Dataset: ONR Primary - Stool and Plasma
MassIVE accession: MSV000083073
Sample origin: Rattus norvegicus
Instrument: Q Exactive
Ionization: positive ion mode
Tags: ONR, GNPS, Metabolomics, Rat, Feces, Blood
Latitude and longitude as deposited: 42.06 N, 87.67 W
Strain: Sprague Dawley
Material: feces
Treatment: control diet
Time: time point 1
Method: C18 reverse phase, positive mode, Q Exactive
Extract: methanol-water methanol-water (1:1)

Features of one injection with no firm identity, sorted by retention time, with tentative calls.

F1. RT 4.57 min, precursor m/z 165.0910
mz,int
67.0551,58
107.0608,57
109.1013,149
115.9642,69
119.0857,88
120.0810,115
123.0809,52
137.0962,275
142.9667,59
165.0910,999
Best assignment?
Mass differences fit CO to 137.0962, C2H2O to 123.0809, CH2O2 to 119.0857. Small ions: 137.0962 C9H13O+, 123.0809 C8H11O+, 120.0810 C8H10N+, 119.0857 C9H11+, 109.1013 C8H13+, 107.0608 C6H7N2+.

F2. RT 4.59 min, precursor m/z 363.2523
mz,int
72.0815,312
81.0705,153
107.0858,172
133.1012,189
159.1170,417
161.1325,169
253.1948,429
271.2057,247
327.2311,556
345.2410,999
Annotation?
Ion C22H35O4+, likely [M+H]+ of C22H34O4; structure open. Class: Steroids and steroid derivatives.
Peak assignments: 327.2311: C22H31O2+ (loss of 2 H2O); 271.2057: C19H27O+ (loss of C3H8O3); 253.1948: C19H25+; 161.1325: C12H17+; 159.1170: C12H15+; 133.1012: C10H13+; 107.0858: C8H11+; 81.0705: C6H9+
Ranked candidates: Dinorhyocholic acid, CC(C(=O)O)C1CCC2C3C(O)C(O)C4CC(O)CCC4(C)C3CCC12C as [M+H-H2O]+: 0.12; CC1C(=O)OC2CC3C4CCC5CC(O)C(O)CC5(C)C4CCC3(C)C21 as [M+H]+: 0.09; CC(C(=O)O)C1CCC2C3CCC4CC(O)CCC4(C)C3C(=O)CC12C as [M+H]+: 0.08; Dinoravicholic acid, CC(C(=O)O)C1C(O)CC2C3C(O)CC4CC(O)CCC4(C)C3CCC21C as [M+H-H2O]+: 0.07; none of these: 0.64

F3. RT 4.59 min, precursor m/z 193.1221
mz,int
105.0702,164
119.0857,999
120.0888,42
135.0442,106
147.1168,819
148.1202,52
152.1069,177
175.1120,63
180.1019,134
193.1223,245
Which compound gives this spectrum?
Ion C12H17O2+, likely [M+H]+ of C12H16O2; structure open.
Peak assignments: 193.1223: precursor; 175.1120: C12H15O+ (loss of H2O); 147.1168: C11H15+ (loss of CH2O2); 135.0442: C8H7O2+ (loss of C4H10); 119.0857: C9H11+ (loss of C3H6O2); 105.0702: C8H9+ (loss of C4H8O2)

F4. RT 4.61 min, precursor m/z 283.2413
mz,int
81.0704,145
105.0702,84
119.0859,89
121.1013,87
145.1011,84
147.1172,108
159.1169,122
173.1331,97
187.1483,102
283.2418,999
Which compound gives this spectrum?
Ion formula probably C21H31+.
Peak assignments: 283.2418: precursor; 187.1483: C14H19+ (loss of C7H12); 173.1331: C13H17+; 159.1169: C12H15+; 147.1172: C11H15+; 145.1011: C11H13+; 121.1013: C9H13+; 119.0859: C9H11+; 105.0702: C8H9+; 81.0704: C6H9+
Ranked candidates: Allylestrenol, C=CCC1(O)CCC2C3CCC4=CCCCC4C3CCC21C as [M+H-H2O]+: 0.21; C=C1C=C2CCC3C4CCC(=C)C4(C)CCC3C2(C)CC1 as [M+H]+: 0.06; 5alpha-Pregn-2-en-20-one, CC(=O)C1CCC2C3CCC4CC=CCC4(C)C3CCC12C as [M+H-H2O]+: 0.04; none of these: 0.69

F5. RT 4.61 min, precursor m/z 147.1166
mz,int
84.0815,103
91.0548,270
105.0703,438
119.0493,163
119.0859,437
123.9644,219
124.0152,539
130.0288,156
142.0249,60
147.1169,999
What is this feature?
Mass differences fit C2H4 to 119.0859, C3H6 to 105.0703, C4H8 to 91.0548. Small ions: 119.0859 C9H11+, 105.0703 C8H9+, 91.0548 C7H7+.

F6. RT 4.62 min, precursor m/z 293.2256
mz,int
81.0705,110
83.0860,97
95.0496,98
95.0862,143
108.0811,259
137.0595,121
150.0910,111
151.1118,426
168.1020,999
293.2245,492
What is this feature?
Ion formula probably C22H29+. Another ion of the same compound would help confirm this. Much of the strong signal is not assigned to this ion.

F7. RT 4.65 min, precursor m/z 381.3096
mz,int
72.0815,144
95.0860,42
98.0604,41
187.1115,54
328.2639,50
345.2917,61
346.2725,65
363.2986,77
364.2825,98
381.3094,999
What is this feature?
Mass differences fit H2O + NH3 to 346.2725. Small ions: 98.0604 C5H8NO+, 95.0860 C7H11+, 72.0815 C4H10N+.

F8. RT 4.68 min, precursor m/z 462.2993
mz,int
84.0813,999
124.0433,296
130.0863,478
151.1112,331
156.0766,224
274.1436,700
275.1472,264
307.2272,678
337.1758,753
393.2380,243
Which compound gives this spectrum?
Small ions: 156.0766 C6H10N3O2+, 130.0863 C6H12NO2+, 84.0813 C5H10N+.

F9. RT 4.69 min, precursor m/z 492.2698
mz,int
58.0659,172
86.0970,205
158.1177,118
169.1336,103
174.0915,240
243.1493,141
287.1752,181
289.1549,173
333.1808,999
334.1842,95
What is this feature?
Ion formula probably C25H38N3O7+.
Peak assignments: 333.1808: C18H25N2O4+; 289.1549: C16H21N2O3+; 287.1752: C17H23N2O2+; 243.1493: C15H19N2O+; 174.0915: C11H12NO+; 169.1336: C9H17N2O+; 158.1177: C8H16NO2+; 86.0970: C5H12N+; 58.0659: C3H8N+

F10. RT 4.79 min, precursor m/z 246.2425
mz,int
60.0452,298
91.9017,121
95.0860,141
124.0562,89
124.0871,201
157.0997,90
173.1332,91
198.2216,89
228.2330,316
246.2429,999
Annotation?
Ion C14H32NO2+, likely [M+H]+ of C14H31NO2; structure open.
Peak assignments: 246.2429: precursor; 228.2330: C14H30NO+ (loss of H2O); 198.2216: C13H28N+ (loss of CH4O2); 95.0860: C7H11+; 60.0452: C2H6NO+
Ranked candidates: Myristic acid, CCCCCCCCCCCCCC(=O)O as [M+NH4]+: 0.13; 1-aminotetradecane-2,4-diol, CCCCCCCCCCC(O)CC(O)CN as [M+H]+: 0.06; none of these: 0.81

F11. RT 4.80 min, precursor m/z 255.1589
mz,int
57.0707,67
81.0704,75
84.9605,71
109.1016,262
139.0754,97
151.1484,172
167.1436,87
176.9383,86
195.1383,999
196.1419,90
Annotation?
Ion C14H23O4+, likely [M+H]+ of C14H22O4; structure open.
Peak assignments: 195.1383: C12H19O2+ (loss of C2H4O2); 167.1436: C11H19O+ (loss of C3H4O3); 151.1484: C11H19+; 139.0754: C8H11O2+; 109.1016: C8H13+; 81.0704: C6H9+; 57.0707: C4H9+

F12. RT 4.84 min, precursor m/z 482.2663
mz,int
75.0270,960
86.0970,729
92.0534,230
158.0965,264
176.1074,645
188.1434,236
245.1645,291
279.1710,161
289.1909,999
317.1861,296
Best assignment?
Small ions: 158.0965 C11H12N+, 86.0970 C5H12N+.

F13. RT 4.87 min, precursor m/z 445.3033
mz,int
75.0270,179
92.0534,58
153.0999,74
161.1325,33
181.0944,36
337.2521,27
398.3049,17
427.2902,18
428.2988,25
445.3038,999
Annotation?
Small ions: 161.1325 C12H17+.

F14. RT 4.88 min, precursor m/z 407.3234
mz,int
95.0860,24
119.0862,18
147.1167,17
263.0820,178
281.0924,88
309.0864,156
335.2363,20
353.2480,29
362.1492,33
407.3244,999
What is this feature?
Ion formula C22H44N2NaO3+; adduct and structure open. Another ion of the same compound would help confirm this.

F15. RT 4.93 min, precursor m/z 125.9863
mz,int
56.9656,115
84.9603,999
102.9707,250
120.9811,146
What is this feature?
Likely calcium adduct ion: CaC3H4NO2+.
